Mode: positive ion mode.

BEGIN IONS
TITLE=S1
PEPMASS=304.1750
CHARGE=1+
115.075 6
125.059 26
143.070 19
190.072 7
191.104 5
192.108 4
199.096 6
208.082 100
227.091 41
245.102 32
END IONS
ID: Composition C14H26NO6+; not identified further. This scan alone may not settle the call. RT = 234 s.
Peak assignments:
  115.075 C6H11O2+
  125.059 C7H9O2+
  143.070 C7H11O3+
  199.096 C10H15O4+
  227.091 C11H15O5+ loss of C3H11NO
  245.102 C11H17O6+ loss of C3H9N

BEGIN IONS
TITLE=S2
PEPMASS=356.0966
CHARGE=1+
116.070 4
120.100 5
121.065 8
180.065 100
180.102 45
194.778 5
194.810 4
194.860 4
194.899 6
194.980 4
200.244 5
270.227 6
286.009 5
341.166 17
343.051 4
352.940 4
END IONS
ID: Losses from the precursor: C6H8O6 to 180.065. Ranked ion formulas (unconfirmed): C15H18NO9+, score 0.52. Assuming C15H18NO9+: main product ions: 180.102 C10H14NO2+, 180.065 C9H10NO3+, 121.065 C8H9O+. RT = 204 s

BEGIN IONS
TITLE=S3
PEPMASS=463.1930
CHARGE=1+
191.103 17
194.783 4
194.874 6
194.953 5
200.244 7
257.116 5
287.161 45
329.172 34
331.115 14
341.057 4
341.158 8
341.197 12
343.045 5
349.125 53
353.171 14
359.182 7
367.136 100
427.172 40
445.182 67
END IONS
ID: Losses from the precursor: H2O to 445.182, 2 H2O to 427.172, C6H8O6 to 287.161. Ranked ion formulas (unconfirmed): C22H32NaO9+, score 0.41. RT = 225 s

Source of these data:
Species: Homo sapiens
Instrument: LTQ Orbitrap
Study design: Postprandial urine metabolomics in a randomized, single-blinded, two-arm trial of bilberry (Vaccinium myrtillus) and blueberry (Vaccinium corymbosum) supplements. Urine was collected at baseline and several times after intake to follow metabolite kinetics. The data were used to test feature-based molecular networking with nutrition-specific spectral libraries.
Time: 48 h
Method: positive ionization, DDA, LTQ Orbitrap
Treatment: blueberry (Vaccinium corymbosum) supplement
Material: urine
Title: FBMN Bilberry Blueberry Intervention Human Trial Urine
